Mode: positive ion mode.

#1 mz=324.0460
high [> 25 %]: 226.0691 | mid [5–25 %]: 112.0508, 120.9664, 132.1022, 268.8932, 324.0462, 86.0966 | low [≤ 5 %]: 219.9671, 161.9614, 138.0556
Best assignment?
[M+Na]+ of C8H16NO9P, probably N-Acetyl-glucosamine 1-phosphate, CC(=O)NC1C(OP(=O)(O)O)OC(CO)C(O)C1O. (p = 0.82). tR 48 s.
Peaks: 324.0462 precursor; 226.0691 C8H13NNaO5+; 132.1022 C6H14NO2+; 86.0966 C5H12N+
Candidates for C8H16NO9P [M+Na]+, with the chance of each: N-Acetyl-glucosamine 1-phosphate, CC(=O)NC1C(OP(=O)(O)O)OC(CO)C(O)C1O, p=82%; not listed, p=18%

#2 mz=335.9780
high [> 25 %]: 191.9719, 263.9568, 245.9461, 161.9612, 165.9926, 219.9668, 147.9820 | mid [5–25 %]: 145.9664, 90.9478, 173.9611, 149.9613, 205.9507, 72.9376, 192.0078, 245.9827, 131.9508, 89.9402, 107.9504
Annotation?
Likely inorganic or metal-containing ion. (p = 0.80). tR 50 s.

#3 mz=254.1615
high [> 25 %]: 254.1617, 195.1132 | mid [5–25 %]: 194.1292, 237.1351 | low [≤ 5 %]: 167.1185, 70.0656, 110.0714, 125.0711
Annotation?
[M+H]+ of C11H19N5O2; a weak lead is Verpacamide A, NC(N)=NCCCC1NC(=O)C2CCCN2C1=O or something close to it. (p = 0.60). tR 54 s.
Peaks: 254.1617 precursor; 237.1351 C11H17N4O2+; 195.1132 C10H15N2O2+; 194.1292 C10H16N3O+; 167.1185 C9H15N2O+; 70.0656 C4H8N+
Candidates for C11H19N5O2 [M+H]+, with the chance of each: Verpacamide A, NC(N)=NCCCC1NC(=O)C2CCCN2C1=O, p=60%; not listed, p=40%

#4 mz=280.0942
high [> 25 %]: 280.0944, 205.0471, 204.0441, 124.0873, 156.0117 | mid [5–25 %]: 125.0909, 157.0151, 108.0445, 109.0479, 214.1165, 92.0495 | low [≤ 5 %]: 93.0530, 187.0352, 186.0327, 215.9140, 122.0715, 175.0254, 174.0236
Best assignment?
Formula: undetermined. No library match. tR 224 s.

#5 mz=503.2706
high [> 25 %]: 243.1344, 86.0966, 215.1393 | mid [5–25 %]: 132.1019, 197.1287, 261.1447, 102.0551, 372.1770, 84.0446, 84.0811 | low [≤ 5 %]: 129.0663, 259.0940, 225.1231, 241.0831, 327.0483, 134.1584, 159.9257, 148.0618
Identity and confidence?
[M+H]+ of C22H38N4O9; a weak lead is CC(C)CC(N)C(=O)NC(CCC(=O)O)C(=O)NC(CCC(=O)O)C(=O)NC(CC(C)C)C(=O)O or something close to it. Likely class: Polypeptides. (p = 0.52). tR 229 s.
Peaks: 372.1770 C16H26N3O7+; 261.1447 C11H21N2O5+; 243.1344 C11H19N2O4+; 215.1393 C10H19N2O3+; 197.1287 C10H17N2O2+; 132.1019 C6H14NO2+; 102.0551 C4H8NO2+; 86.0966 C5H12N+; 84.0811 C5H10N+; 84.0446 C4H6NO+
Candidates for C22H38N4O9 [M+H]+, with the chance of each: CC(C)CC(N)C(=O)NC(CCC(=O)O)C(=O)NC(CCC(=O)O)C(=O)NC(CC(C)C)C(=O)O, p=34%; not listed, p=66%

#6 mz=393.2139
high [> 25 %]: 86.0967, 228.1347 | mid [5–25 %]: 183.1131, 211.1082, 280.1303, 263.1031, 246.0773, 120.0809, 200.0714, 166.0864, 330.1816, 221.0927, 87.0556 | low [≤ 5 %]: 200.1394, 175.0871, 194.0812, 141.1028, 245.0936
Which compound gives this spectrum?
[M+H]+ of C19H28N4O5; a weak lead is Leu-Asn-Phe, CC(C)CC(N)C(=O)NC(CC(N)=O)C(=O)NC(Cc1ccccc1)C(=O)O or something close to it. Likely class: Polypeptides. (p = 0.52). tR 256 s.
Peaks: 330.1816 C18H24N3O3+; 280.1303 C13H18N3O4+; 263.1031 C13H15N2O4+; 246.0773 C13H12NO4+; 228.1347 C10H18N3O3+; 221.0927 C11H13N2O3+; 211.1082 C10H15N2O3+; 200.1394 C9H18N3O2+; 200.0714 C12H10NO2+; 183.1131 C9H15N2O2+; 175.0871 C10H11N2O+; 166.0864 C9H12NO2+; 120.0809 C8H10N+; 87.0556 C3H7N2O+; 86.0967 C5H12N+
Candidates for C19H28N4O5 [M+H]+, with the chance of each: Leu-Asn-Phe, CC(C)CC(N)C(=O)NC(CC(N)=O)C(=O)NC(Cc1ccccc1)C(=O)O, p=30%; Ile-Asn-Phe, CCC(C)C(N)C(=O)NC(CC(N)=O)C(=O)NC(Cc1ccccc1)C(=O)O, p=10%; not listed, p=60%

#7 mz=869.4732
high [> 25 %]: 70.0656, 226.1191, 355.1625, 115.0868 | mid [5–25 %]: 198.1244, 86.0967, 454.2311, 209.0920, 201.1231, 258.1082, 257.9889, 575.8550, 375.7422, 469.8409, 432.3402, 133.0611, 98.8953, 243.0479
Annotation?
Formula: undetermined. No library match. tR 282 s.

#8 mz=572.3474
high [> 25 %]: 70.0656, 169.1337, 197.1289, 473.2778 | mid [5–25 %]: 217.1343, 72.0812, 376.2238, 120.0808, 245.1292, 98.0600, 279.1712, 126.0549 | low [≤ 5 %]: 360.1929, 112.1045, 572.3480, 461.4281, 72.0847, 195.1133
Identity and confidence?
[M+H]+ of C30H45N5O6; a weak lead is CC(C)CC(NC(=O)C(Cc1ccccc1)NC(=O)C1CCCN1C(=O)C1CCCN1C(=O)C(N)C(C)C)C(=O)O or something close to it. Likely class: Polypeptides. (p = 0.60). tR 342 s.
Peaks: 572.3480 precursor; 473.2778 C25H37N4O5+; 376.2238 C20H30N3O4+; 360.1929 C19H26N3O4+; 279.1712 C15H23N2O3+; 245.1292 C14H17N2O2+; 217.1343 C13H17N2O+; 197.1289 C10H17N2O2+; 169.1337 C9H17N2O+; 126.0549 C6H8NO2+; 120.0808 C8H10N+; 98.0600 C5H8NO+; 72.0812 C4H10N+; 70.0656 C4H8N+
Candidates for C30H45N5O6 [M+H]+, with the chance of each: CC(C)CC(NC(=O)C(Cc1ccccc1)NC(=O)C1CCCN1C(=O)C1CCCN1C(=O)C(N)C(C)C)C(=O)O, p=60%; not listed, p=40%

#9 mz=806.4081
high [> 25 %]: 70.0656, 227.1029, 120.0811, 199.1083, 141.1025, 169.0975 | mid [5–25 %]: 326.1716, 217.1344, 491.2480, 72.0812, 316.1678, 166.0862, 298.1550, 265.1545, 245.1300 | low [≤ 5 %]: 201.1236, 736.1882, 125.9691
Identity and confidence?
[M+H]+ of C41H55N7O10; a weak lead is CC(N)C(=O)N1CCCC1C(=O)NC(Cc1ccccc1)C(=O)N1CCCC1C(=O)NC(CCC(=O)O)C(=O)NC(C(=O)NC(Cc1ccccc1)C(=O)O)C(C)C or something close to it. Likely class: Carboxylic acids and derivatives. (p = 0.69). tR 371 s.
Peaks: 491.2480 C19H35N6O9+; 326.1716 C15H24N3O5+; 298.1550 C17H20N3O2+; 265.1545 C14H21N2O3+; 227.1029 C10H15N2O4+; 217.1344 C13H17N2O+; 201.1236 C9H17N2O3+; 199.1083 C9H15N2O3+; 169.0975 C8H13N2O2+; 166.0862 C9H12NO2+; 141.1025 C7H13N2O+; 120.0811 C8H10N+; 72.0812 C4H10N+; 70.0656 C4H8N+
Candidates for C41H55N7O10 [M+H]+, with the chance of each: CC(N)C(=O)N1CCCC1C(=O)NC(Cc1ccccc1)C(=O)N1CCCC1C(=O)NC(CCC(=O)O)C(=O)NC(C(=O)NC(Cc1ccccc1)C(=O)O)C(C)C, p=69%; not listed, p=31%

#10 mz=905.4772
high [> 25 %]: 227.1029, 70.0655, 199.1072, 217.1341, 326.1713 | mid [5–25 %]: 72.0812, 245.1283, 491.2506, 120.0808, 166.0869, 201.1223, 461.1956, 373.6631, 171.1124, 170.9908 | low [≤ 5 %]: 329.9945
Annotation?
[M+H]+ of C46H64N8O11; a weak lead is CC(NC(=O)C(N)C(C)C)C(=O)N1CCCC1C(=O)NC(Cc1ccccc1)C(=O)N1CCCC1C(=O)NC(CCC(=O)O)C(=O)NC(C(=O)NC(Cc1ccccc1)C(=O)O)C(C)C or something close to it. (p = 0.53). tR 386 s.
Peaks: 326.1713 C15H24N3O5+; 245.1283 C14H17N2O2+; 227.1029 C10H15N2O4+; 217.1341 C13H17N2O+; 171.1124 C8H15N2O2+; 166.0869 C9H12NO2+; 120.0808 C8H10N+; 72.0812 C4H10N+; 70.0655 C4H8N+
Candidates for C46H64N8O11 [M+H]+, with the chance of each: CC(NC(=O)C(N)C(C)C)C(=O)N1CCCC1C(=O)NC(Cc1ccccc1)C(=O)N1CCCC1C(=O)NC(CCC(=O)O)C(=O)NC(C(=O)NC(Cc1ccccc1)C(=O)O)C(C)C, p=33%; CC(NC(=O)C(NC(=O)C(N)Cc1ccccc1)C(C)C)C(=O)N1CCCC1C(=O)NC(Cc1ccccc1)C(=O)N1CCCC1C(=O)NC(CCC(=O)O)C(=O)NC(C(=O)O)C(C)C, p=4%; not listed, p=63%

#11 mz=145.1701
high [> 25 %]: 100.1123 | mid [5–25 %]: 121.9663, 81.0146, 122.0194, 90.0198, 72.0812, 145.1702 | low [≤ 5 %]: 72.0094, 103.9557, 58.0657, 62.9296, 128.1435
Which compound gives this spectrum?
C8H21N2+; most likely C8H20N2 as [M+H]+. No structure assigned. (p = 0.83). tR 639 s.
Peaks: 145.1702 precursor; 100.1123 C6H14N+; 72.0812 C4H10N+

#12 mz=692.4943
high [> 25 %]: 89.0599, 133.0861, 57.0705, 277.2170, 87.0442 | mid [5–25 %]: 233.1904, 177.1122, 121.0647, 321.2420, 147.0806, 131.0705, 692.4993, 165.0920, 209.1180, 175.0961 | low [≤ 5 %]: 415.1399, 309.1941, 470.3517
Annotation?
Candidate ion formulas, none certain: C36H70NO11+, score 0.41. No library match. tR 665 s.

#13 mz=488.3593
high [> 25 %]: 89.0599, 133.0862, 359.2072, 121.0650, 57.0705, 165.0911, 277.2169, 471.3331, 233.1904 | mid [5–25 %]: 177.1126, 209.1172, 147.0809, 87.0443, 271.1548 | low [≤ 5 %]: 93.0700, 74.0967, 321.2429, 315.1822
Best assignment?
[M+NH4]+ of C26H46O7, probably CC(C)(C)CC(C)(C)c1ccc(OCCOCCOCCOCCOCCOCCO)cc1. (p = 0.78). tR 668 s.
Peaks: 471.3331 C26H47O7+; 359.2072 C18H31O7+ (*c1ccc(OCCOCCOCCOCCOCCOCCO)cc1); 271.1548 C14H23O5+; 233.1904 C16H25O+ (*CCOc1ccc(C(C)(C)CC(C)(C)C)cc1); 209.1172 C12H17O3+; 165.0911 C10H13O2+; 147.0809 C10H11O+; 121.0650 C8H9O+; 93.0700 C7H9+; 87.0443 C4H7O2+; 57.0705 C4H9+ (*C(C)(C)C)
Candidates for C26H46O7 [M+NH4]+, with the chance of each: CC(C)(C)CC(C)(C)c1ccc(OCCOCCOCCOCCOCCOCCO)cc1, p=78%; not listed, p=22%

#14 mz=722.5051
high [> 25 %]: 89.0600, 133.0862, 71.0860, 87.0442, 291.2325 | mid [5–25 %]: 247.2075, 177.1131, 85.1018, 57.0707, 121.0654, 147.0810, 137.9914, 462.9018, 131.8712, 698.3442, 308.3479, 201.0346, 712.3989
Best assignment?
[M+NH4]+ of C37H68O12; a weak lead is CCCCCCCCCc1ccc(OCCOCCOCCOCCOCCOCCOCCOCCOCCOCCOCCO)cc1 or something close to it. Likely class: Phenol ethers. (p = 0.52). tR 679 s.
Peaks: 291.2325 C19H31O2+; 177.1131 C8H17O4+; 147.0810 C10H11O+; 133.0862 C6H13O3+; 121.0654 C8H9O+; 89.0600 C4H9O2+; 87.0442 C4H7O2+; 85.1018 C6H13+; 71.0860 C5H11+; 57.0707 C4H9+
Candidates for C37H68O12 [M+NH4]+, with the chance of each: CCCCCCCCCc1ccc(OCCOCCOCCOCCOCCOCCOCCOCCOCCOCCOCCO)cc1, p=37%; CCCCCCC(C)(C)c1ccc(OCCOCCOCCOCCOCCOCCOCCOCCOCCOCCOCCO)cc1, p=11%; CCC(C)CCC(CC)c1ccc(OCCOCCOCCOCCOCCOCCOCCOCCOCCOCCOCCO)cc1, p=6%; not listed, p=46%

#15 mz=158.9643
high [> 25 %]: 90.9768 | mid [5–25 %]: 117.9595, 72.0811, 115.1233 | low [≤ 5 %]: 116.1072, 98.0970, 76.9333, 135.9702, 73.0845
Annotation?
Likely inorganic or metal-containing ion. (p = 0.80). tR 687 s.

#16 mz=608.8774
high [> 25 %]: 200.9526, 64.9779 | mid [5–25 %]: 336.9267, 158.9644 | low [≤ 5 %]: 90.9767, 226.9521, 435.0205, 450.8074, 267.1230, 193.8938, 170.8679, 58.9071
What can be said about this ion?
Likely inorganic or metal-containing ion. (p = 0.80). tR 711 s.

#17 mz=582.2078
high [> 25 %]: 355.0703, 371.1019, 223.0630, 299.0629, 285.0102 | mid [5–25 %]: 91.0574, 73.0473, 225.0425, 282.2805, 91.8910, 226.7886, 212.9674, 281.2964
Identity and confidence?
Likely siloxane background ion. (p = 0.95). tR 717 s.

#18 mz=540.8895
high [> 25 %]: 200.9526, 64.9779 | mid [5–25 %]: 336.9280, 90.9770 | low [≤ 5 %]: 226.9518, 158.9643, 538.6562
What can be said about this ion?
Likely inorganic or metal-containing ion. (p = 0.80). tR 720 s.

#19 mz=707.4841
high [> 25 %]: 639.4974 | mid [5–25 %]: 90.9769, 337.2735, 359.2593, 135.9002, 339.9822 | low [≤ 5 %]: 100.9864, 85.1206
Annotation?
Ion formula probably C41H72O5PS+. tR 736 s.

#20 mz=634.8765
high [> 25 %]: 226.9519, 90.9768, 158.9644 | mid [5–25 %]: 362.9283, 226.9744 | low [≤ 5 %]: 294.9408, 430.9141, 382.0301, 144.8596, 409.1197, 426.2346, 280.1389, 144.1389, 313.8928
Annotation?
Likely inorganic or metal-containing ion. (p = 0.80). tR 761 s.

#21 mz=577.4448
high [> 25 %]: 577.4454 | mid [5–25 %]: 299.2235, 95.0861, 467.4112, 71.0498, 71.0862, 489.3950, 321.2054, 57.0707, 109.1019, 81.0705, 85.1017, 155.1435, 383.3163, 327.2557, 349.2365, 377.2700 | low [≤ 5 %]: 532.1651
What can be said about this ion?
Composition C33H62NaO6+; not identified further. Likely class: Glycerolipids. (p = 1.00). tR 783 s.
Peaks: 577.4454 precursor; 489.3950 C31H53O4+; 467.4112 C29H55O4+; 383.3163 C23H43O4+; 349.2365 C19H34NaO4+; 155.1435 C10H19O+; 109.1019 C8H13+; 95.0861 C7H11+; 85.1017 C6H13+; 81.0705 C6H9+; 71.0862 C5H11+; 71.0498 C4H7O+; 57.0707 C4H9+

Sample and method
MS platform: Q Exactive
Sample metadata: material: Cheese; method: reverse phase C18, positive ESI, Q Exactive; extract: methanol-water 1:1
Data set: Burger ingredients common human diet
Accession: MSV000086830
